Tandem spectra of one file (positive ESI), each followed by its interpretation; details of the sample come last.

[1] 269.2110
++++ (>70%)	81.0704 [C6H9+]; 95.0860 [C7H11+]; 216.8910; 244.8857
+++ (30-70%)	55.0550 [C4H7+]; 57.0706 [C4H9+]; 67.0549 [C5H7+]; 69.0705 [C5H9+]; 79.0549 [C6H7+]; 83.0859 [C6H11+]; 84.9602; 93.0704 [C7H9+]; 109.1013 [C8H13+]; 136.0618; 188.8956; 246.8821; 251.2002
++ (10-30%)	71.0861 [C5H11+]
Result: The ion is C16H29O3+. Retention time: 30 s.

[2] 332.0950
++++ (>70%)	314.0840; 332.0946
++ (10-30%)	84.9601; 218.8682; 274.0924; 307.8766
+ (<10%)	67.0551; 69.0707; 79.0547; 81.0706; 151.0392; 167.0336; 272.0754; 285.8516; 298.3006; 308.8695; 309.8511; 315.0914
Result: Ion formula probably C11H19NNaO9+. This scan alone may not settle the call. Retention time: 30 s.

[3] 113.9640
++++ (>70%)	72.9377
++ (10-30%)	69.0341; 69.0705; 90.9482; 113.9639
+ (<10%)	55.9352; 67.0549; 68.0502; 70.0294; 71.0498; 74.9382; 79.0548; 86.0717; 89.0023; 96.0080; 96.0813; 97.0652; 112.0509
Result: Reads as iron adduct ion (FeC2H4NO+). This scan alone may not settle the call. Retention time: 31 s.

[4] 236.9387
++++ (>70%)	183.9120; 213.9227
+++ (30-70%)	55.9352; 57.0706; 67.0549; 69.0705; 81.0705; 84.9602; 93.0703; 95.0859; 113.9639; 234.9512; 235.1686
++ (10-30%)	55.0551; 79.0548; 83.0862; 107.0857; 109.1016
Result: No formula scored well. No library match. Retention time: 31 s.

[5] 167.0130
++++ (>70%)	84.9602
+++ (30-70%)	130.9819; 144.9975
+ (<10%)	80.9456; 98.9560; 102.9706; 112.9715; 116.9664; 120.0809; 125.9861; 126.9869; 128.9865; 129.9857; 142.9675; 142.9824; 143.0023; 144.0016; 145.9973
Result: Reads as inorganic or metal-containing ion. Retention time: 31 s.

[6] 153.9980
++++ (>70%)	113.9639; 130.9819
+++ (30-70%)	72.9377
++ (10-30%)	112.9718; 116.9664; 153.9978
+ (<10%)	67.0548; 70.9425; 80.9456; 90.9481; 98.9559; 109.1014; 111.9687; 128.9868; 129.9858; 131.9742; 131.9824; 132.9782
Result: Reads as inorganic or metal-containing ion. This scan alone may not settle the call. Retention time: 31 s.

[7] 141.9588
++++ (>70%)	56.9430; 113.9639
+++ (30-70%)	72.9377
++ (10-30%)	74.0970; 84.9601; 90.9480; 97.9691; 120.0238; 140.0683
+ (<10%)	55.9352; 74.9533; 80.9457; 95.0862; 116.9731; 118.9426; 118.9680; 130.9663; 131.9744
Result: Reads as iron adduct ion (FeC3H4NO2+). Retention time: 31 s.

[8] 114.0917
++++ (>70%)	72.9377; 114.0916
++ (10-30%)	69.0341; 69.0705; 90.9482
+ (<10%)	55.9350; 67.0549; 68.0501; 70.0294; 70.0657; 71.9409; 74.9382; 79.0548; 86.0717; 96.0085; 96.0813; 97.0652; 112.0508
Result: Ion formula probably C6H12NO+. Retention time: 31 s.

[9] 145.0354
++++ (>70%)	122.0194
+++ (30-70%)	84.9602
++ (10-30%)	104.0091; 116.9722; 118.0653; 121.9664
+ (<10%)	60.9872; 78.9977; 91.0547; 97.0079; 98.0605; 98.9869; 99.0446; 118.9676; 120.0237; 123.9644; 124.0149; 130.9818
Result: No formula scored well. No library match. Retention time: 32 s.

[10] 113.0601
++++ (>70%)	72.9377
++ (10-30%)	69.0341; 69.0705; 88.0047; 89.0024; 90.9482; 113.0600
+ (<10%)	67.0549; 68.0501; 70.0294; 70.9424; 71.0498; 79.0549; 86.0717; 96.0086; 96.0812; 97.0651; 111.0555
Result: Ion formula probably C6H9O2+. May be an in-source fragment. Much of the strong signal is not assigned to this ion. Retention time: 32 s.

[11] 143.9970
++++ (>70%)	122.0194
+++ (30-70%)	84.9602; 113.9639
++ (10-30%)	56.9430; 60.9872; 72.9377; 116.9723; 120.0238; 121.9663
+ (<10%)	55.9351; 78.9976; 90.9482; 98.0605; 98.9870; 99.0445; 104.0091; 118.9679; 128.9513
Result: Reads as inorganic or metal-containing ion. This scan alone may not settle the call. Retention time: 32 s.

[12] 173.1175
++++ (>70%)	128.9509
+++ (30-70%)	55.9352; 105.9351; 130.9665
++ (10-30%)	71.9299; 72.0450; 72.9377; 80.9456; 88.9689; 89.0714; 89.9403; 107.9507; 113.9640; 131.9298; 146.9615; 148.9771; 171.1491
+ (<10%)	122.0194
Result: Ion formula probably C9H17O3+. Another ion of the same compound would help confirm this. Much of the strong signal is not assigned to this ion. Retention time: 32 s.

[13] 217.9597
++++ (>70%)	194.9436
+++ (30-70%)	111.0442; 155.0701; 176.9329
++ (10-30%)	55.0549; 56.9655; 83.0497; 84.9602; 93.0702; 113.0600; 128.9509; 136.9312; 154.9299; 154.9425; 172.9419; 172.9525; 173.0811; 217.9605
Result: Reads as inorganic or metal-containing ion. This scan alone may not settle the call. Retention time: 32 s.

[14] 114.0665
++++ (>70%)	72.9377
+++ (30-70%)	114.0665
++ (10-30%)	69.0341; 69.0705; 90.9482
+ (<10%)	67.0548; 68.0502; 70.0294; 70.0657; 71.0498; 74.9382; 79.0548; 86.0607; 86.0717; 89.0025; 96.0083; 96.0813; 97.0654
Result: Ion formula probably C4H8N3O+. Retention time: 33 s.

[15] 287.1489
++++ (>70%)	113.0600 [C6H9O2+ from *CCOC(=O)C(=C)C]
++ (10-30%)	69.0341 [C4H5O+ from *C(=O)C(=C)C]; 84.9603
+ (<10%)	57.0705 [C4H9+]; 67.0549; 69.0706; 81.0704 [C6H9+]; 90.9772; 95.0860 [C7H11+]; 114.0632; 208.8825; 226.8936; 237.9074; 260.9325; 263.9052; 264.8718; 265.9018; 270.9166
Result: Likely C=C(C)C(=O)OCCOCCOCCOC(=O)C(=C)C (C14H22O6, [M+H]+). Retention time: 33 s.
Ranked candidates for C14H22O6 [M+H]+: C=C(C)C(=O)OCCOCCOCCOC(=O)C(=C)C 70% | other 30%

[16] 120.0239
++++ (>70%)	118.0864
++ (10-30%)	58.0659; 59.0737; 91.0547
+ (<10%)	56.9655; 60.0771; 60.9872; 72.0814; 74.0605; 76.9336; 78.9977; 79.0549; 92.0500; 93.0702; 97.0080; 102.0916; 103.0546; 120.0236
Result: No formula scored well. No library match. Retention time: 33 s.

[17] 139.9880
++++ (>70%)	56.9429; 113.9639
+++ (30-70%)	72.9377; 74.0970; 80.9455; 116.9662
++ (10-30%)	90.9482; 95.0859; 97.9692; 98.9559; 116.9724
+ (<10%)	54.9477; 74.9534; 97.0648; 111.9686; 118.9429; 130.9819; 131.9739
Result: Reads as inorganic or metal-containing ion. Retention time: 34 s.

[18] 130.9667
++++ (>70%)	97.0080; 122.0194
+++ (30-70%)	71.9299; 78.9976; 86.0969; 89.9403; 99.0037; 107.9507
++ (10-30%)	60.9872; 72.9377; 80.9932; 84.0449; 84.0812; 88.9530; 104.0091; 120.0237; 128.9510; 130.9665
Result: Reads as iron adduct ion (FeC2H5NO2+). This scan alone may not settle the call. Retention time: 34 s.

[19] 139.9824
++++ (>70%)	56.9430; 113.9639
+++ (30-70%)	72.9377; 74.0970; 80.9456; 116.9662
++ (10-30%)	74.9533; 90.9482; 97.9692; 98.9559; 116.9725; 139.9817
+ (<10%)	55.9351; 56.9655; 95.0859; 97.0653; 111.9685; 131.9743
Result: Reads as inorganic or metal-containing ion. Retention time: 35 s.

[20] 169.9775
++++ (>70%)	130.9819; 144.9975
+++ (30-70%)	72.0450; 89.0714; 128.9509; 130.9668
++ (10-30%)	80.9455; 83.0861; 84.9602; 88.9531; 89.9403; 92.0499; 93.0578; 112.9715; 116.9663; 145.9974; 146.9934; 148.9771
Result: Reads as inorganic or metal-containing ion. This scan alone may not settle the call. Retention time: 35 s.

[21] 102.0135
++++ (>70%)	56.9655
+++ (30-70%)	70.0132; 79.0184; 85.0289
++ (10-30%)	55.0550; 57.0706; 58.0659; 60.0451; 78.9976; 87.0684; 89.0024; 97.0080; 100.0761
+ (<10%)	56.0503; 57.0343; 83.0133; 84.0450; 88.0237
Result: By mass alone: 57.0343 C3H5O+. No formula scored well. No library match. Retention time: 35 s.

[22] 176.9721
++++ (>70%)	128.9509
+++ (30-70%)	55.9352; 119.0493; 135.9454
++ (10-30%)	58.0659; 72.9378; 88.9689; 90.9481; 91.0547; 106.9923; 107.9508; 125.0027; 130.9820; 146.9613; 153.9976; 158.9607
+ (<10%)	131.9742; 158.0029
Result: Reads as inorganic or metal-containing ion. Retention time: 35 s.

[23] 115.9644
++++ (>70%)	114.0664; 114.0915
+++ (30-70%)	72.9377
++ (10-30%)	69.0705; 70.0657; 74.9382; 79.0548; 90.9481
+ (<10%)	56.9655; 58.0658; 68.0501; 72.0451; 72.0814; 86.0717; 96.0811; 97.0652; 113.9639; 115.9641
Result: No formula scored well. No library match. Retention time: 35 s.

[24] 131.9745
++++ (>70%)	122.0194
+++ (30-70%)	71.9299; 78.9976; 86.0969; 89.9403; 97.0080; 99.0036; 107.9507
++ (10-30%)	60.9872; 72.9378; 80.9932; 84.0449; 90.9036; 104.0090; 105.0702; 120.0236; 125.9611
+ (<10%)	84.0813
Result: No formula scored well. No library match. Retention time: 36 s.

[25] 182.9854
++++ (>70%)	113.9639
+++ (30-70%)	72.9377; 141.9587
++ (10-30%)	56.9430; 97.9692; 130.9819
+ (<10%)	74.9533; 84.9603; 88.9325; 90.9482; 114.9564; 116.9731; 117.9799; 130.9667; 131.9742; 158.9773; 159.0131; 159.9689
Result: Reads as inorganic or metal-containing ion. Retention time: 37 s.

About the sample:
Acquired on: Q Exactive
Study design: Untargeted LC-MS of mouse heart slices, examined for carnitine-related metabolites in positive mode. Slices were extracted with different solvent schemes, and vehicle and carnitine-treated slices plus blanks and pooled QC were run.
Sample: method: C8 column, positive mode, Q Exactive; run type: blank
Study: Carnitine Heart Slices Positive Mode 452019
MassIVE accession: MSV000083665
